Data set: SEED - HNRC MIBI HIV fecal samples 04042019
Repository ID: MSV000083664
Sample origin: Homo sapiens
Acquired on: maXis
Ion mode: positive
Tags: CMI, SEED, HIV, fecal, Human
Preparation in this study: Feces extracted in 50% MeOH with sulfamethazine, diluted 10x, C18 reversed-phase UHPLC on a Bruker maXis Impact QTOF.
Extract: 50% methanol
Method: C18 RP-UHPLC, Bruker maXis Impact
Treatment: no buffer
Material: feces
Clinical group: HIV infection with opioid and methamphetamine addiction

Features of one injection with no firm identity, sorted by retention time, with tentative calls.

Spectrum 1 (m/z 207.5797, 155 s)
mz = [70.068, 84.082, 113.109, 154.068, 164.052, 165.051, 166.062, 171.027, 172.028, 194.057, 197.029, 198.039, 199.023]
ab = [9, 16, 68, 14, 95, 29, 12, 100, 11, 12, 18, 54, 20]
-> Unknown.

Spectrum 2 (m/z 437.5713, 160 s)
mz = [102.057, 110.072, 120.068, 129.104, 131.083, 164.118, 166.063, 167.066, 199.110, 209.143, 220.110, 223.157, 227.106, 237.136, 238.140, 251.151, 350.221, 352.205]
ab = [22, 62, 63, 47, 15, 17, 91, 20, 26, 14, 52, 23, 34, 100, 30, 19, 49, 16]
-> By mass alone: 102.057 C4H8NO2+.

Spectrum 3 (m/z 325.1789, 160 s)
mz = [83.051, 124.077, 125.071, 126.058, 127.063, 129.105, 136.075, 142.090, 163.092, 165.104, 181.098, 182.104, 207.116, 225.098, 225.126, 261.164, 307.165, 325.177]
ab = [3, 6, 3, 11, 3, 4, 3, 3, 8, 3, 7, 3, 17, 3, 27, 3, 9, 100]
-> Best ion formula, uncertain: C16H25N2O5+. This scan alone may not settle the call. Estimated probability 0.68.
Assigned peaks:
- 83.051 = C5H7O+
- 124.077 = C7H10NO+
- 125.071 = C6H9N2O+
- 126.058 = C6H8NO2+
- 165.104 = C9H13N2O+
- 181.098 = C9H13N2O2+
- 207.116 = C11H15N2O2+
- 225.126 = C11H17N2O3+
- 261.164 = C15H21N2O2+ (loss of CH2O2 + H2O)
- 307.165 = C16H23N2O4+ (loss of H2O)
- 325.177 = C16H25N2O5+ precursor

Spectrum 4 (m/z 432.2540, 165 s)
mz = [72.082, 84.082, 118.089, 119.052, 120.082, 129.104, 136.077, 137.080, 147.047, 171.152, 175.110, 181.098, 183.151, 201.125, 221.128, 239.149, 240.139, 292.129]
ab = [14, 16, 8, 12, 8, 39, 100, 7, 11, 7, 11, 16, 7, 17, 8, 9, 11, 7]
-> By mass alone: 118.089 C5H12NO2+, 84.082 C5H10N+, 72.082 C4H10N+. Commonly read as 84.082 (lysine or pipecolate immonium), though other structures fit.

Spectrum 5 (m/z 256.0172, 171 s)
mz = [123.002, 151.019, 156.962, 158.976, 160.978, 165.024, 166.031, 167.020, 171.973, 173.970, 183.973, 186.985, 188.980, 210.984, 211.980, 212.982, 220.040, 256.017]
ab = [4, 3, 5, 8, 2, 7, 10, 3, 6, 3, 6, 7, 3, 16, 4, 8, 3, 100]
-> [M+H]+ of C9H7Cl2N5: lamotrigine, Nc1nnc(-c2cccc(Cl)c2Cl)c(N)n1. Likely class: Benzene and substituted derivatives. Estimated probability 0.97.
Structure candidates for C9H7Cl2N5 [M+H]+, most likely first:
- lamotrigine, Nc1nnc(-c2cccc(Cl)c2Cl)c(N)n1 0.97
- not listed 0.03
Assigned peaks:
- 165.024 = C8H6ClN2+ (loss of CH2ClN3)
- 171.973 = C7H4Cl2N+ (loss of C2H4N4)
- 186.985 = C7H5Cl2N2+ (loss of C2H3N3)
- 211.980 = C8H4Cl2N3+ (loss of CH4N2)
- 220.040 = C9H7ClN5+ (loss of HCl)
- 256.017 = C9H8Cl2N5+ precursor

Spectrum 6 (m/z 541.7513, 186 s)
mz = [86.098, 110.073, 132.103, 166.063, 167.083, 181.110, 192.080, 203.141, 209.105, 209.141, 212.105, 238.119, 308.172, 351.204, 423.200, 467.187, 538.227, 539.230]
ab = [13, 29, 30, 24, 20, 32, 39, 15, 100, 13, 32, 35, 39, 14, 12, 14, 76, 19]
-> By mass alone: 86.098 C5H12N+.

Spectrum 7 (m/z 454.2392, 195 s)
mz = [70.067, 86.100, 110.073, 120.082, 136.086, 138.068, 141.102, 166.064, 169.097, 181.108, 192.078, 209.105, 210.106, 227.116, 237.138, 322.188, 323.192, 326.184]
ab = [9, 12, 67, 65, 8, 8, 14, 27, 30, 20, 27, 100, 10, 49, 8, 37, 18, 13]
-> By mass alone: 70.067 C4H8N+.

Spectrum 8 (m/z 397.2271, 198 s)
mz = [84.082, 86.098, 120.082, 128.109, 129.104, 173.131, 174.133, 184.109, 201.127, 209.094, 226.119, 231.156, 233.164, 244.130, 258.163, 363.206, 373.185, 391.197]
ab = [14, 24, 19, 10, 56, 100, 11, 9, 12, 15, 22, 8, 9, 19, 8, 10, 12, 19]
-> By mass alone: 86.098 C5H12N+, 84.082 C5H10N+. Commonly read as 86.098 (leucine or isoleucine immonium), though other structures fit.

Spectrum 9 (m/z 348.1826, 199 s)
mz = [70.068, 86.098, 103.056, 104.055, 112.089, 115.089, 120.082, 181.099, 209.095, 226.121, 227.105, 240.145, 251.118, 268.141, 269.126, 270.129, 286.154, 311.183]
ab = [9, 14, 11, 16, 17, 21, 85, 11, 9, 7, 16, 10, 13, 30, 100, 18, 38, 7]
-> By mass alone: 120.082 C8H10N+, 115.089 C5H11N2O+, 86.098 C5H12N+, 70.068 C4H8N+. Commonly read as 120.082 (phenylalanine immonium), though other structures fit.

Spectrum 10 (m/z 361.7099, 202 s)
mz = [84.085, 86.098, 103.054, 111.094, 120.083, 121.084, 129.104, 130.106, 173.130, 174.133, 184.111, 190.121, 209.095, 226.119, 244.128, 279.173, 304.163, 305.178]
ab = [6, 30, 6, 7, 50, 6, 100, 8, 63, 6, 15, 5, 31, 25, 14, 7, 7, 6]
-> By mass alone: 111.094 C6H11N2+, 86.098 C5H12N+. Commonly read as 86.098 (leucine or isoleucine immonium), though other structures fit.

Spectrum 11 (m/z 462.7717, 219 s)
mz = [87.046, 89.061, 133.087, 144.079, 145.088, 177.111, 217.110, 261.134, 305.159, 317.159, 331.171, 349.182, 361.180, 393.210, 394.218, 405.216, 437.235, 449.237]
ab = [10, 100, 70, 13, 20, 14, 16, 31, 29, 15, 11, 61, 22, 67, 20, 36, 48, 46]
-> By mass alone: 89.061 C4H9O2+, 87.046 C4H7O2+. Commonly read as 89.061 (polyethylene glycol unit), though other structures fit.

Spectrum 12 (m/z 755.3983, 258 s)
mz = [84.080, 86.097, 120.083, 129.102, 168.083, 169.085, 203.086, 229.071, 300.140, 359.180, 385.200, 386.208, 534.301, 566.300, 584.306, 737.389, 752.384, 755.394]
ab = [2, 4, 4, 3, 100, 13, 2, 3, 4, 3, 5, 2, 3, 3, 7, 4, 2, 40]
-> Ranked ion formulas (unconfirmed): C37H59N2O14+ 0.10.

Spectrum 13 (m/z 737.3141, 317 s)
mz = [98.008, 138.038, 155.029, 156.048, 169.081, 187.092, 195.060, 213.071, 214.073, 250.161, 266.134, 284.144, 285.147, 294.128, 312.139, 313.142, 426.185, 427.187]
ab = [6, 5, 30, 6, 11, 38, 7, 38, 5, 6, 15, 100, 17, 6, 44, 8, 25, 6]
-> Tentatively Hydroxy Ritonavir, CC(C)C(NC(=O)N(C)Cc1csc(C(C)(C)O)n1)C(=O)NC(Cc1ccccc1)CC(O)C(Cc1ccccc1)NC(=O)OCc1cncs1 (C37H48N6O6S2, [M+H]+). Likely class: Carboxylic acids and derivatives. Estimated probability 0.67.
Structure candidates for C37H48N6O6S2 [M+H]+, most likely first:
- Hydroxy Ritonavir, CC(C)C(NC(=O)N(C)Cc1csc(C(C)(C)O)n1)C(=O)NC(Cc1ccccc1)CC(O)C(Cc1ccccc1)NC(=O)OCc1cncs1 0.67
- not listed 0.33
Assigned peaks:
- 98.008 = C4H4NS+
- 138.038 = C7H8NS+
- 155.029 = C6H7N2OS+
- 156.048 = C7H10NOS+
- 169.081 = C8H13N2S+
- 187.092 = C8H15N2OS+
- 195.060 = C9H11N2OS+

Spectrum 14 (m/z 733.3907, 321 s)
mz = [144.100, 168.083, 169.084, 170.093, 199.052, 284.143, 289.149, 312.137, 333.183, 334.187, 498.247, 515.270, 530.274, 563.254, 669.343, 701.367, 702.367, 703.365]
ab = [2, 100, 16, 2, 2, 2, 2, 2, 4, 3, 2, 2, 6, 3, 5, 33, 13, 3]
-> Losses from the precursor: CH4O to 701.367. Ranked ion formulas (unconfirmed): C33H57N4O14+ 0.08.

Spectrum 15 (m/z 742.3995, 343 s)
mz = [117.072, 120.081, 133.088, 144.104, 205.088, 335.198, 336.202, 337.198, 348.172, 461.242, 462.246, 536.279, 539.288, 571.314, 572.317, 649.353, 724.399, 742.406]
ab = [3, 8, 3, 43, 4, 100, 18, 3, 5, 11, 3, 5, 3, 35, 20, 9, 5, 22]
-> Ranked ion formulas (unconfirmed): C44H56NO9+ 0.09; C37H60NO14+ 0.08.

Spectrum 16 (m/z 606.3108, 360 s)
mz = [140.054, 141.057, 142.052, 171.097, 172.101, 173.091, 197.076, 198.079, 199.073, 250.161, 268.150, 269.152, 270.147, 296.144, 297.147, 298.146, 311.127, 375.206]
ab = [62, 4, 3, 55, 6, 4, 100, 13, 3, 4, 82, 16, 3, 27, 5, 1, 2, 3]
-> [M+H]+ of C33H43N5O4S, probably CC(C)c1nc(CN(C)C(=O)NC(C(=O)NC(Cc2ccccc2)CC2OC(=O)NC2Cc2ccccc2)C(C)C)cs1. Likely class: Carboxylic acids and derivatives. Estimated probability 0.77.
Structure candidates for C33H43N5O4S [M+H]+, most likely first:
- CC(C)c1nc(CN(C)C(=O)NC(C(=O)NC(Cc2ccccc2)CC2OC(=O)NC2Cc2ccccc2)C(C)C)cs1 0.77
- not listed 0.23
Assigned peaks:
- 140.054 = C7H10NS+ (piece *Cc1csc(C(C)C)n1)
- 171.097 = C8H15N2S+ (piece *N(C)Cc1csc(C(C)C)n1)
- 197.076 = C9H13N2OS+ (piece *C(=O)N(C)Cc1csc(C(C)C)n1)
